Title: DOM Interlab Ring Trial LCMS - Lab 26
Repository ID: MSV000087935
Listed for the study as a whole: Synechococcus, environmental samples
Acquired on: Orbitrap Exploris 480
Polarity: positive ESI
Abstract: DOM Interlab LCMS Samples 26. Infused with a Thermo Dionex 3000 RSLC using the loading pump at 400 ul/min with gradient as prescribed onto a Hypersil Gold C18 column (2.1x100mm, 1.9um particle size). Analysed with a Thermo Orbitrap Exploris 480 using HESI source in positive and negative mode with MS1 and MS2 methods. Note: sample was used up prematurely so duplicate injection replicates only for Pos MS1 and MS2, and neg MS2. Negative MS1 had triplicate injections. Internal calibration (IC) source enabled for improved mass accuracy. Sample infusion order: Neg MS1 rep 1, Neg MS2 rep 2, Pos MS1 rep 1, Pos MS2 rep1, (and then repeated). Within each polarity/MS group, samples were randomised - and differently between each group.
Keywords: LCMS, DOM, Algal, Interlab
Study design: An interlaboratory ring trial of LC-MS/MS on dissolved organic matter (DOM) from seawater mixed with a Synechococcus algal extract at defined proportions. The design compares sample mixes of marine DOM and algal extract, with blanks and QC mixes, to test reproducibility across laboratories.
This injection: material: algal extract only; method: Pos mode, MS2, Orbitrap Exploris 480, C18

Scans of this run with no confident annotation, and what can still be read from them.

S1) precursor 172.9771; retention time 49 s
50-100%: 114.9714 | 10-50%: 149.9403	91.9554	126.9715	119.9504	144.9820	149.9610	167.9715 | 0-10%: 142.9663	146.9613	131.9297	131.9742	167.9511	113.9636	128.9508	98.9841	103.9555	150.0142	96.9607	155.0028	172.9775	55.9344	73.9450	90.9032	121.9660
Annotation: Likely inorganic or metal-containing ion. Estimated probability 0.80.

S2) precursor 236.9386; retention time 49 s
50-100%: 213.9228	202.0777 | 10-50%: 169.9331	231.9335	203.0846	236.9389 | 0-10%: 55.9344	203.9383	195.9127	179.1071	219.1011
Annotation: Likely inorganic or metal-containing ion. Estimated probability 0.80.

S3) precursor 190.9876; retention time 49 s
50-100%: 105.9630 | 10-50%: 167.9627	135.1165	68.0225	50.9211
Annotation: Likely inorganic or metal-containing ion. Estimated probability 0.65.

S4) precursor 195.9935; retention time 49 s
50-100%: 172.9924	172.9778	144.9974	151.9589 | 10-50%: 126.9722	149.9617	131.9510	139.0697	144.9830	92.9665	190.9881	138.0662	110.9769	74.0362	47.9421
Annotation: Likely inorganic or metal-containing ion. Estimated probability 0.80.

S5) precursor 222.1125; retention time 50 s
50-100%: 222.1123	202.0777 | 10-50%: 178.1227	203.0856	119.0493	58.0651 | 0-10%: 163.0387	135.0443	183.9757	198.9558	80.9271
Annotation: Best ion formula, uncertain: C12H16NO3+. This ion alone may not settle the call.

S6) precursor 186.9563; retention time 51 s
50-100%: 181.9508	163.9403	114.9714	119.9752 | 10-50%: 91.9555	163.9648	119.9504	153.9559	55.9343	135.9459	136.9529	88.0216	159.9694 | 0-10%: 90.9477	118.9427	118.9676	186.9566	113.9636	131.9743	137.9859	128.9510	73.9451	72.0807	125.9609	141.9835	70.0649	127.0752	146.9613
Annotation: Likely inorganic or metal-containing ion. Estimated probability 0.80.

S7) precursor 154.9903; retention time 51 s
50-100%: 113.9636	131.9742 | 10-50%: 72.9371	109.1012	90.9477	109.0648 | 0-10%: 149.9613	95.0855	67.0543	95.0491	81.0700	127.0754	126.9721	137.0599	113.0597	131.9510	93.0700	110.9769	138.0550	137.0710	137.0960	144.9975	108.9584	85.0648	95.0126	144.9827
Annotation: Likely iron adduct ion: FeC4H7N2O+. Estimated probability 0.92.

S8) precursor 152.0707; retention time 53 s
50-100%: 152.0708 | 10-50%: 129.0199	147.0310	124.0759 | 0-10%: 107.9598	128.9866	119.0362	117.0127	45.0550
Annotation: Likely formula C8H9NO2 ([M+H]+, ion C8H10NO2+).

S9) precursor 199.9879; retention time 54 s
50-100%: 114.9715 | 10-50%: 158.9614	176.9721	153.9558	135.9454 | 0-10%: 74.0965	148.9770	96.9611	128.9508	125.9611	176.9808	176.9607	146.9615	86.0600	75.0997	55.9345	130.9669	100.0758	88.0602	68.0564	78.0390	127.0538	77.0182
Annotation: Likely inorganic or metal-containing ion. Estimated probability 0.80.

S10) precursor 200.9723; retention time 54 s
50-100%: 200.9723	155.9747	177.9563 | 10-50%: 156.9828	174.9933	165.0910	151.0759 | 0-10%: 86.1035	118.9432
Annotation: Likely inorganic or metal-containing ion. Estimated probability 0.80.

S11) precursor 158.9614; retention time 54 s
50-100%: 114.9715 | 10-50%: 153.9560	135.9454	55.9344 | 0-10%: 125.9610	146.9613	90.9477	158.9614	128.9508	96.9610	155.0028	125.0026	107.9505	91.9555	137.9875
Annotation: Likely inorganic or metal-containing ion. Estimated probability 0.80.

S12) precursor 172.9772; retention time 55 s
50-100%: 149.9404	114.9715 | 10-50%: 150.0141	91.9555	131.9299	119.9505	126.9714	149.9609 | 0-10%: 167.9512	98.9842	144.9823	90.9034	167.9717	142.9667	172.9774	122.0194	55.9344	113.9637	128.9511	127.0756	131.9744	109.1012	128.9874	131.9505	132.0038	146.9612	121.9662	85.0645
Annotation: Likely inorganic or metal-containing ion. Estimated probability 0.80.

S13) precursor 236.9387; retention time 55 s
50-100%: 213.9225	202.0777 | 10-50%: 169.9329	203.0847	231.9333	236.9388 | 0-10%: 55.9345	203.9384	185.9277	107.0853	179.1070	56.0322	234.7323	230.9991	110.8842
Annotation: Likely inorganic or metal-containing ion. Estimated probability 0.80.

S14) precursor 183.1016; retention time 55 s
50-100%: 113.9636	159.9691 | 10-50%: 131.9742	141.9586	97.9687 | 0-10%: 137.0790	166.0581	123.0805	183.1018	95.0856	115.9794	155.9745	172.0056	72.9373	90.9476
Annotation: Likely inorganic or metal-containing ion. Estimated probability 0.80.

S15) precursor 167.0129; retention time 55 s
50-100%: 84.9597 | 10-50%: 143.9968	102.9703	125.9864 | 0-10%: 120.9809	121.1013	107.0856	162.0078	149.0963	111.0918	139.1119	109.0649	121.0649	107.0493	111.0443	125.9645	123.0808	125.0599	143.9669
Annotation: Likely inorganic or metal-containing ion. Estimated probability 0.80.
